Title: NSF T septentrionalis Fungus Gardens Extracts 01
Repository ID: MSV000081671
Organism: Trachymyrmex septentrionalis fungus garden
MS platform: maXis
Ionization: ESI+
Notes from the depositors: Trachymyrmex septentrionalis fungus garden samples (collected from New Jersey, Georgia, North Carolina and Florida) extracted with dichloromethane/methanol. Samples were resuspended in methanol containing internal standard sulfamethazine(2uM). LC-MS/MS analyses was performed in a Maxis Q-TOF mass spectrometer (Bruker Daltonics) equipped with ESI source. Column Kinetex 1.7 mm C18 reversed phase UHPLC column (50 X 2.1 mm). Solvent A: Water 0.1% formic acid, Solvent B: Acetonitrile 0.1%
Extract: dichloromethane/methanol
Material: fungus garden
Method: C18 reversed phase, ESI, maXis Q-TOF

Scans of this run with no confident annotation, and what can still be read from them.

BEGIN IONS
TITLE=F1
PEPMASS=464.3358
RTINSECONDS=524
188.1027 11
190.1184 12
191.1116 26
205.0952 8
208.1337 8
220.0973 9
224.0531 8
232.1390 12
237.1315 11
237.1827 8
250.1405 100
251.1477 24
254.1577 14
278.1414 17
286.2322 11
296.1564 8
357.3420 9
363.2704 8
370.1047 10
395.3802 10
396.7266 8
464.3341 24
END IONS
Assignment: Tentative composition C27H46NO5+. Some main peaks are unassigned, so the spectrum may be mixed.

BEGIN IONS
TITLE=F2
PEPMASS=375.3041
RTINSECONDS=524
165.0670 9
179.0876 9
182.1087 12 C14H14+•
185.1255 10
195.1165 30 C15H15+
207.1193 14
208.1236 22 C16H16+•
209.1333 39
211.1497 16
220.1257 12
221.1308 23
222.1423 9
223.1447 33
234.1413 21
235.1477 38 C18H19+
236.1542 42
237.1589 12
249.1638 100 C19H21+
250.1702 100 C19H22+•
251.1781 51 C19H23+
275.1769 9
375.3053 79 precursor
END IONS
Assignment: Tentative composition C28H39+. A better scan would help confirm this. Confidence 0.76.

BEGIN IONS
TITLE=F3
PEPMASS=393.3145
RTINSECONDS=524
181.1017 8 C14H13+
183.1174 12 C14H15+
193.0957 8
195.1139 29
197.1301 16
207.1159 16 C16H15+
208.1217 23
209.1315 47 C16H17+
210.1338 7
211.1462 9
221.1313 21 C17H17+
222.1381 13
223.1469 39 C17H19+
234.1392 22 C18H18+•
235.1464 48
236.1534 7
249.1629 100 C19H21+
250.1700 75
251.1785 59 C19H23+
267.1739 11 C19H23O+
375.3041 54 C28H39+
376.3044 12
END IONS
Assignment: Tentative composition C28H41O+. Confidence 0.86.

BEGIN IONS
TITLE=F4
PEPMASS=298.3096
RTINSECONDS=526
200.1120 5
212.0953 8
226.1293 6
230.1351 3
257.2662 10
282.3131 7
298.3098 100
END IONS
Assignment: Tentative composition C19H40NO+.

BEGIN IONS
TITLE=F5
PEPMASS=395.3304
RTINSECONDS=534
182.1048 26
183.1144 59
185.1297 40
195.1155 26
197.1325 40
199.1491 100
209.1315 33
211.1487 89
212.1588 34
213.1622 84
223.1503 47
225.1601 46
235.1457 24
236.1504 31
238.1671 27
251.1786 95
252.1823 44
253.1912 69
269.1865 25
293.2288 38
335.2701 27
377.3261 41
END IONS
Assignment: Tentative composition C28H43O+. A better scan would help confirm this. Some main peaks are unassigned, so the spectrum may be mixed.

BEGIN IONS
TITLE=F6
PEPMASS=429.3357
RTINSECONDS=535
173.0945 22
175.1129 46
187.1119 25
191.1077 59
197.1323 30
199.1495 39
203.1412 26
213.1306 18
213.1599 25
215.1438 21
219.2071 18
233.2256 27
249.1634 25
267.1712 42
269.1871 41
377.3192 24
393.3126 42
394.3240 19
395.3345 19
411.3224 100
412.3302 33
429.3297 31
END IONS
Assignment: Tentative composition C28H45O3+.

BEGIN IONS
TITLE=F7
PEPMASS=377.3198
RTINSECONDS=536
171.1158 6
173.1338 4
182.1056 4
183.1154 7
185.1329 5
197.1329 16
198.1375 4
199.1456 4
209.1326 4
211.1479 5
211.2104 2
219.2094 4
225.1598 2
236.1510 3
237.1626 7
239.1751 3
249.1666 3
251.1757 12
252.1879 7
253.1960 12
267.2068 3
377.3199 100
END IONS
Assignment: Tentative composition C28H41+. A better scan would help confirm this.

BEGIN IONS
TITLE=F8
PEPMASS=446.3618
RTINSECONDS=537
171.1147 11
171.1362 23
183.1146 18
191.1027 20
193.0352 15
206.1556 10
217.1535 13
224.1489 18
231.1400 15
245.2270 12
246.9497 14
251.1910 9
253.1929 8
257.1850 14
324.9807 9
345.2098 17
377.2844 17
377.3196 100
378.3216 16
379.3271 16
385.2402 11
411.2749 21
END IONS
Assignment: The ion is C28H48NO3+. Some main peaks are unassigned, so the spectrum may be mixed.

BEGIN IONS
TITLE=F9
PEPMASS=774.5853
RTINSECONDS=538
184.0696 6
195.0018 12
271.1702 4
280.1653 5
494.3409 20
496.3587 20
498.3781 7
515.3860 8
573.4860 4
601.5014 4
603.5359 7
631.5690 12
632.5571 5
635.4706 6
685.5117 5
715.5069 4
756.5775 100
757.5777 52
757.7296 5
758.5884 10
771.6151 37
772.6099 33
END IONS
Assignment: Tentative composition C44H81NNaO8+. Another ion of the same compound would help confirm this.

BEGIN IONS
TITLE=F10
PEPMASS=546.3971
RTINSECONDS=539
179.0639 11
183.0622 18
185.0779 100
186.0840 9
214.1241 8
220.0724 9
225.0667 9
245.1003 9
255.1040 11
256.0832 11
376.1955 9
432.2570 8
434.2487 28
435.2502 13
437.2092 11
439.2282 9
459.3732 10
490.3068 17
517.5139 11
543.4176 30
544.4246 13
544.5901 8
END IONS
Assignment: Tentative composition C29H56NO8+. Another ion of the same compound would help confirm this. Some main peaks are unassigned, so the spectrum may be mixed.

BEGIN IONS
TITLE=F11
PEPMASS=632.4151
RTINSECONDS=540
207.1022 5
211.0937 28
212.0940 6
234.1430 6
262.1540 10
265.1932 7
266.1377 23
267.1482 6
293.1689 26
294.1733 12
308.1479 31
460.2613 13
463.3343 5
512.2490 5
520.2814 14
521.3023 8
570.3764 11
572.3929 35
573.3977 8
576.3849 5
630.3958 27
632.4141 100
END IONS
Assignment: Tentative composition C36H58NO8+. A better scan would help confirm this.

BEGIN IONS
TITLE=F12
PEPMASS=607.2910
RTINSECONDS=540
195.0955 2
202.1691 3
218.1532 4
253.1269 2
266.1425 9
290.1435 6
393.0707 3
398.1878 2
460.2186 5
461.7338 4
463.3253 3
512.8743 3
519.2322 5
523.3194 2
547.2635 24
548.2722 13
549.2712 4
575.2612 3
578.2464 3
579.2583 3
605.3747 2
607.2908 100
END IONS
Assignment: Tentative composition C36H39N4O5+. A better scan would help confirm this.

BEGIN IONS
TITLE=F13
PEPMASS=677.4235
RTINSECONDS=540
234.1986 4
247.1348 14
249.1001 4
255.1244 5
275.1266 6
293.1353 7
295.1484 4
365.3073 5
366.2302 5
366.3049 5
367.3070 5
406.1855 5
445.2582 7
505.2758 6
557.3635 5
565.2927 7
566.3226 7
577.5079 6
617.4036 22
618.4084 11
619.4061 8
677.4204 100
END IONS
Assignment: Tentative composition C36H62NaO10+. A better scan would help confirm this.

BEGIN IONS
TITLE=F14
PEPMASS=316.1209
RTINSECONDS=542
196.0814 3
197.0791 12
217.0283 6
218.0463 4
230.0694 4
231.0461 7
233.0385 5
259.9992 3
260.0578 100 C13H11ClN3O+
261.0581 14
262.0548 31
266.1187 4
270.0994 4
273.0920 4
288.1284 3
300.0864 6
301.0912 5
316.1182 41 precursor
END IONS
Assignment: [M+H]+ of C17H18ClN3O; best candidate, uncertain: Bumetrizole, Cc1cc(-n2nc3ccc(Cl)cc3n2)c(O)c(C(C)(C)C)c1. A better scan would help confirm this. Confidence 0.58.
Structure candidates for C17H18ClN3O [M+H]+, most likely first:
  Bumetrizole, Cc1cc(-n2nc3ccc(Cl)cc3n2)c(O)c(C(C)(C)C)c1, p=0.58
  not listed, p=0.42

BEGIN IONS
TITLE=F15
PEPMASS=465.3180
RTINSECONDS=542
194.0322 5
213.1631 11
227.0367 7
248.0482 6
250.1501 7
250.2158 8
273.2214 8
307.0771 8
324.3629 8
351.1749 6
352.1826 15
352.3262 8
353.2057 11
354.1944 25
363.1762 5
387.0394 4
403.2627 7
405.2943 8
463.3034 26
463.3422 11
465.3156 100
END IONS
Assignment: Tentative composition C25H46NaO6+. A better scan would help confirm this.
